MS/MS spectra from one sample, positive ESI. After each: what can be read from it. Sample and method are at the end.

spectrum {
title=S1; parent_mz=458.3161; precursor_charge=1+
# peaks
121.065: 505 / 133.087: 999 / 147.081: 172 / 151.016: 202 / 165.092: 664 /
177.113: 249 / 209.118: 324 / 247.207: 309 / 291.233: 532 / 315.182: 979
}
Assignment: Fragments with one fitting formula: 133.087 C6H13O3+, 121.065 C8H9O+. No formula scored well. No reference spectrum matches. It comes off at 7.1 min.

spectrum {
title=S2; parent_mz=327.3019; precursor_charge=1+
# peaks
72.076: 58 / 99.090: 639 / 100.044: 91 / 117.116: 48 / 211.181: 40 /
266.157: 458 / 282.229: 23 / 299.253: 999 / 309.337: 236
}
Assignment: Best ion formula, uncertain: C19H39N2O2+. A better scan would help confirm this. Some main peaks are unassigned, so the spectrum may be mixed. It comes off at 7.2 min.

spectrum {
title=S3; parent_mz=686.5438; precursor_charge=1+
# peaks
97.102: 79 (C7H13+) / 99.117: 32 / 111.117: 49 (C8H15+) / 117.092: 121 (C6H13O2+) / 131.071: 47 (C6H11O3+) /
133.087: 999 (C6H13O3+) / 135.102: 29 / 175.097: 30 / 177.113: 305 (C8H17O4+) / 221.139: 41 (C10H21O5+)
}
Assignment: [M+NH4]+ of C35H72O11; a weak lead is CCCCCCCCCCCCCCCOCCOCCOCCOCCOCCOCCOCCOCCOCCOCCO or something close to it. Likely class: Organooxygen compounds. It comes off at 7.2 min.
Ranked candidates for C35H72O11 [M+NH4]+: CCCCCCCCCCCCCCCOCCOCCOCCOCCOCCOCCOCCOCCOCCOCCO (0.32) | none of these (0.68)

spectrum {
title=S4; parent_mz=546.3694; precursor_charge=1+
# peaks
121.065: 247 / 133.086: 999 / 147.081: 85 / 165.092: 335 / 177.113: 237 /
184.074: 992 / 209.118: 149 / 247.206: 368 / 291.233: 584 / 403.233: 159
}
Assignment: Fragments with one fitting formula: 133.086 C6H13O3+, 121.065 C8H9O+. No formula scored well. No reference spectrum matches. It comes off at 7.2 min.

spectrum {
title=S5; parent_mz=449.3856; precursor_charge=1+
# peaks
97.101: 73 (C7H13+) / 99.117: 27 / 111.117: 43 (C8H15+) / 113.133: 20 / 117.091: 31 /
133.086: 999 / 151.097: 75 (C6H15O4+) / 177.113: 160 / 195.124: 75 (C8H19O5+) / 239.150: 144 (C10H23O6+)
}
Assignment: [M+H]+ of C25H52O6; a weak lead is CCCCCCCCCCCCCCCOCCOCCOCCOCCOCCO or something close to it. Likely class: Organooxygen compounds. It comes off at 7.2 min.
Ranked candidates for C25H52O6 [M+H]+: CCCCCCCCCCCCCCCOCCOCCOCCOCCOCCO (0.29) | CC(C)CCCC(C)CCCC(C)CCOCCOCCOCCOCCOCCO (0.08) | none of these (0.63)

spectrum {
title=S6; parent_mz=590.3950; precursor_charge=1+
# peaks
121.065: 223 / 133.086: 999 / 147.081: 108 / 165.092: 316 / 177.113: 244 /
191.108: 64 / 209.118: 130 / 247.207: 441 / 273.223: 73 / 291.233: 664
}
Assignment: Fragments with one fitting formula: 133.086 C6H13O3+, 121.065 C8H9O+. No formula scored well. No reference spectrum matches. It comes off at 7.3 min.

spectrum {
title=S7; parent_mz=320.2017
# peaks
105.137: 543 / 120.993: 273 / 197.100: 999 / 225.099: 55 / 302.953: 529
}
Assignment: Composition C22H26NO+; not identified further. A better scan would help confirm this. Some main peaks are unassigned, so the spectrum may be mixed. It comes off at 7.3 min.

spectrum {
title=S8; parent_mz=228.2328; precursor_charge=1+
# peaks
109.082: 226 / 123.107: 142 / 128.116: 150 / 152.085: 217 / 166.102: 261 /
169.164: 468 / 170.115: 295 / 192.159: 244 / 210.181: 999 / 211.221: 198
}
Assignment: Best ion formula, uncertain: C14H30NO+. Some main peaks are unassigned, so the spectrum may be mixed. It comes off at 7.4 min.

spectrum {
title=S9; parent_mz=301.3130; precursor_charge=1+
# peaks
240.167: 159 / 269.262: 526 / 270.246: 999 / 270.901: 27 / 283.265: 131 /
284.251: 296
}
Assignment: Best ion formula, uncertain: C18H39N2O+. The selected precursor is its M+2 isotope peak. It comes off at 7.4 min.

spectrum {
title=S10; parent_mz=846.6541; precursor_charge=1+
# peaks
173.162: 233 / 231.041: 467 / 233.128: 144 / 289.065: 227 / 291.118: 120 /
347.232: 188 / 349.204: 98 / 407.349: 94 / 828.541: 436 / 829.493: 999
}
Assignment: Best ion formula, uncertain: C43H92NO14+. A better scan would help confirm this. Some main peaks are unassigned, so the spectrum may be mixed. It comes off at 7.4 min.

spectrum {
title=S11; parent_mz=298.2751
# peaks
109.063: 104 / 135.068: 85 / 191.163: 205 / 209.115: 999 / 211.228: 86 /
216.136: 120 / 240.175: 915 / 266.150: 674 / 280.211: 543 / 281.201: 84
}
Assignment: Best ion formula, uncertain: C18H36NO2+. Some main peaks are unassigned, so the spectrum may be mixed. It comes off at 7.5 min.

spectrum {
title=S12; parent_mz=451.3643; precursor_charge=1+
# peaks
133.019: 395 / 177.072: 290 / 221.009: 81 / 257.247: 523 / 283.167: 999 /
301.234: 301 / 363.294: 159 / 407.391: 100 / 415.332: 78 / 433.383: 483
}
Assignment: Best ion formula, uncertain: C24H51O7+. Another ion of the same compound would help confirm this. Some main peaks are unassigned, so the spectrum may be mixed. It comes off at 7.6 min.

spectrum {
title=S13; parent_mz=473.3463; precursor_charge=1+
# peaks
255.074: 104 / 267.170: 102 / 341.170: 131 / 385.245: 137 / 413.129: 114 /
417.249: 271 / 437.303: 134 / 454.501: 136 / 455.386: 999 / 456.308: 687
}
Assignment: Composition C24H50NaO7+; not identified further. Another ion of the same compound would help confirm this. It comes off at 7.6 min.

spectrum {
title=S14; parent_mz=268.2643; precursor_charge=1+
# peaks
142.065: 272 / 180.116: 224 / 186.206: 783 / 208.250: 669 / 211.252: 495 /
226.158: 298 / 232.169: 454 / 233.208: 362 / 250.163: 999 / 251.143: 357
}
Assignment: Best ion formula, uncertain: C17H34NO+. Some main peaks are unassigned, so the spectrum may be mixed. It comes off at 7.6 min.

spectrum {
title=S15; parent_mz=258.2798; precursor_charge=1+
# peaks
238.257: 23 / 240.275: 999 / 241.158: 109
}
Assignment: Best ion formula, uncertain: C16H36NO+. Some main peaks are unassigned, so the spectrum may be mixed. It comes off at 7.6 min.

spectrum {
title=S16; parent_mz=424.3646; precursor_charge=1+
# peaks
97.102: 52 (C7H13+) / 133.087: 999 / 151.097: 98 (C6H15O4+) / 169.196: 48 (C12H25+) / 177.113: 206 /
195.124: 67 (C8H19O5+) / 239.150: 356 (C10H23O6+) / 252.270: 44 / 257.250: 64 / 407.341: 153
}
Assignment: Likely Laureth-5, CCCCCCCCCCCCOCCOCCOCCOCCOCCO or a close isomer (C22H46O6, [M+NH4]+). Likely class: Organooxygen compounds. It comes off at 7.6 min.
Ranked candidates for C22H46O6 [M+NH4]+: Laureth-5, CCCCCCCCCCCCOCCOCCOCCOCCOCCO (0.76) | none of these (0.24)

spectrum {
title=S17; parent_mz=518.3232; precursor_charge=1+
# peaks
104.107: 491 (C5H14NO+) / 146.982: 66 (C2H5NaO4P+) / 313.275: 41 (C19H37O3+) / 459.250: 999 (C21H41NaO7P+ (loss of C3H9N)) / 518.324: 106 (C24H50NNaO7P+ (precursor))
}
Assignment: Likely the lipid LPC 16:0 (C24H50NO7P, [M+Na]+). It comes off at 7.7 min.

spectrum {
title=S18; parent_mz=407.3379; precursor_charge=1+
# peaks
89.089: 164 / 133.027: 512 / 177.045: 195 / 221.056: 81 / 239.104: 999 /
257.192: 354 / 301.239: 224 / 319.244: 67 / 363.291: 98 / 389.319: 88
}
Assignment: Composition C22H47O6+; not identified further. A better scan would help confirm this. Some main peaks are unassigned, so the spectrum may be mixed. It comes off at 7.7 min.

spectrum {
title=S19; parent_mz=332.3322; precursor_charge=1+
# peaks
91.078: 180 / 240.270: 999 (C16H34N+ (loss of C7H8)) / 332.332: 198 (C23H42N+ (precursor))
}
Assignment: [M]+ of C23H42N; a weak lead is Benzyl-dimethyl-tetradecylammonium, CCCCCCCCCCCCCC[N+](C)(C)Cc1ccccc1 or something close to it. Likely class: Benzene and substituted derivatives. It comes off at 7.7 min.
Ranked candidates for C23H42N [M]+: Benzyl-dimethyl-tetradecylammonium, CCCCCCCCCCCCCC[N+](C)(C)Cc1ccccc1 (0.66) | benzyl-dodecyl-diethylazanium, CCCCCCCCCCCC[N+](CC)(CC)Cc1ccccc1 (0.04) | none of these (0.30)

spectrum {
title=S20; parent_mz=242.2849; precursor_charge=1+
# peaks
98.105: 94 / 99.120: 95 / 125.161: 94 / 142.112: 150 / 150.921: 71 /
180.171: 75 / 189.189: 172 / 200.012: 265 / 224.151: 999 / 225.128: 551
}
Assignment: Best ion formula, uncertain: C16H36N+. Some main peaks are unassigned, so the spectrum may be mixed. It comes off at 7.7 min.

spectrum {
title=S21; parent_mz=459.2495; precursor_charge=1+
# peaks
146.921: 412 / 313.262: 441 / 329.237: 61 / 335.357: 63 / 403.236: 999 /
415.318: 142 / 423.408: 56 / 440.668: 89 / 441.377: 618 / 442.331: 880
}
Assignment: Best ion formula, uncertain: C21H41NaO7P+. A better scan would help confirm this. Some main peaks are unassigned, so the spectrum may be mixed. It comes off at 7.8 min.

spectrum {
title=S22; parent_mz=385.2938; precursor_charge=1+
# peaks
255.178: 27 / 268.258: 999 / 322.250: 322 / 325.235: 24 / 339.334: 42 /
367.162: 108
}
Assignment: Composition C20H42NaO5+; not identified further. Another ion of the same compound would help confirm this. It comes off at 7.8 min.

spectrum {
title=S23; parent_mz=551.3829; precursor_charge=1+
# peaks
104.107: 510 (C5H14NO+) / 146.982: 61 / 184.074: 37 / 346.335: 33 / 492.310: 999 (C29H43NNaO4+ (loss of C3H9N)) /
551.384: 115 (C32H52N2NaO4+ (precursor))
}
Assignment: Best ion formula, uncertain: C32H52N2NaO4+. Another ion of the same compound would help confirm this. It comes off at 7.8 min.

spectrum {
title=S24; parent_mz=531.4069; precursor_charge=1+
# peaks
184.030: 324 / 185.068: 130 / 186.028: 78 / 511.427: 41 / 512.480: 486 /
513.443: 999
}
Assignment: Best ion formula, uncertain: C33H55O5+. A better scan would help confirm this. Some main peaks are unassigned, so the spectrum may be mixed. It comes off at 7.9 min.

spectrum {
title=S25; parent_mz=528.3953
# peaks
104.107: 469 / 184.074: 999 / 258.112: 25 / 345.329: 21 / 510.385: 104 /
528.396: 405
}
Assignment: Precursor loses H2O to 510.385. Fragments with one fitting formula: 104.107 C5H14NO+. No formula scored well. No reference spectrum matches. It comes off at 7.9 min.

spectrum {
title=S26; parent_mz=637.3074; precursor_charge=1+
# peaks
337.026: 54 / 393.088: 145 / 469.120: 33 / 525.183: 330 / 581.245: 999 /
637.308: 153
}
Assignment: Precursor loses C4H8 to 581.245. Ranked ion formulas (unconfirmed): C29H49O15+ (score 0.73, explains 96%). The first would be C29H48O15 as [M+H]+. If C29H49O15+: main product ions: 581.245 C25H41O15+, 525.183 C21H33O15+, 393.088 C11H21O15+, 337.026 C7H13O15+. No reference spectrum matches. It comes off at 8.0 min.

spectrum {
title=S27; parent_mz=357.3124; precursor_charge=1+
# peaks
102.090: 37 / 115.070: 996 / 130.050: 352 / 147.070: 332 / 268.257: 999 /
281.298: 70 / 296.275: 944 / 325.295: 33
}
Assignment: Composition C20H41N2O3+; not identified further. A better scan would help confirm this. Some main peaks are unassigned, so the spectrum may be mixed. It comes off at 8.0 min.

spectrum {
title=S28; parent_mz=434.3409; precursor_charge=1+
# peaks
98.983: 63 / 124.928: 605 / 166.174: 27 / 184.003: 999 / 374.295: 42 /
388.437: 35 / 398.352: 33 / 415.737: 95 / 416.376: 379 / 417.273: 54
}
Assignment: Composition C23H49NO4P+; not identified further. A better scan would help confirm this. It comes off at 8.0 min.

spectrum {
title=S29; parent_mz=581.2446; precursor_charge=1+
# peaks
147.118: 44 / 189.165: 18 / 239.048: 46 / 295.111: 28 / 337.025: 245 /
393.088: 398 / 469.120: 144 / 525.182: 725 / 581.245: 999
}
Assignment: Precursor loses C4H8 to 525.182. Fragments with one fitting formula: 147.118 C11H15+. Ranked ion formulas (unconfirmed): C29H43O8P2+ (score 0.20, explains 100%). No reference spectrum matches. It comes off at 8.0 min.

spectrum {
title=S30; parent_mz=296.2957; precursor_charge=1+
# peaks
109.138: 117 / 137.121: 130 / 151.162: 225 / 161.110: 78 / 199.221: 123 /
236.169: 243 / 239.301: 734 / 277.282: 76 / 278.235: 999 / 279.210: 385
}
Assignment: Best ion formula, uncertain: C19H38NO+. A better scan would help confirm this. Some main peaks are unassigned, so the spectrum may be mixed. It comes off at 8.0 min.

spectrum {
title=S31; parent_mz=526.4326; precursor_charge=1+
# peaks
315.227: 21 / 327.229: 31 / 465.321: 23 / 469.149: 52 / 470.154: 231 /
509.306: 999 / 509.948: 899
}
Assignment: Composition C27H60NO8+; not identified further. A better scan would help confirm this. Some main peaks are unassigned, so the spectrum may be mixed. It comes off at 8.1 min.

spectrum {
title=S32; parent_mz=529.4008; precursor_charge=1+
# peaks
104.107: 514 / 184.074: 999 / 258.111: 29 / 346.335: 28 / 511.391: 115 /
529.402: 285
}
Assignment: Precursor loses H2O to 511.391. Ranked ion formulas (unconfirmed): C32H53N2O4+ (score 0.81, explains 93%); C25H58N2O7P+ (score 0.17, explains 100%). The first would be C32H52N2O4 as [M+H]+. If C32H53N2O4+: fragments: 511.391 C32H51N2O3+, 104.107 C5H14NO+. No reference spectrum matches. It comes off at 8.1 min.

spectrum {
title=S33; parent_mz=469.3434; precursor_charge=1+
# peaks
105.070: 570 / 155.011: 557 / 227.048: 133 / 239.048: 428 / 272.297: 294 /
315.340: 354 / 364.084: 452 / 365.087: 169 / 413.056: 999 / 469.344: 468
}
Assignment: Fragments with one fitting formula: 105.070 C8H9+. No formula scored well. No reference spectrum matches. It comes off at 8.2 min.

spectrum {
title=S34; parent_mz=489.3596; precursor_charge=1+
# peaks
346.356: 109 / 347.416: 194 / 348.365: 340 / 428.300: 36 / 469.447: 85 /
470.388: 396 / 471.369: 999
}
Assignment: Best ion formula, uncertain: C30H49O5+. A better scan would help confirm this. Some main peaks are unassigned, so the spectrum may be mixed. It comes off at 8.2 min.

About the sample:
Sample origin: Homo sapiens
Mass spectrometer: LTQ Orbitrap Velos
Study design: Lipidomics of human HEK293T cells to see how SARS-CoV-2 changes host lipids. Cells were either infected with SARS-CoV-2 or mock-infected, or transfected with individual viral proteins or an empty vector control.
Material: cells
Time: 24 h
Strain: HEK293T-ACE2
Treatment: mock infection
Study: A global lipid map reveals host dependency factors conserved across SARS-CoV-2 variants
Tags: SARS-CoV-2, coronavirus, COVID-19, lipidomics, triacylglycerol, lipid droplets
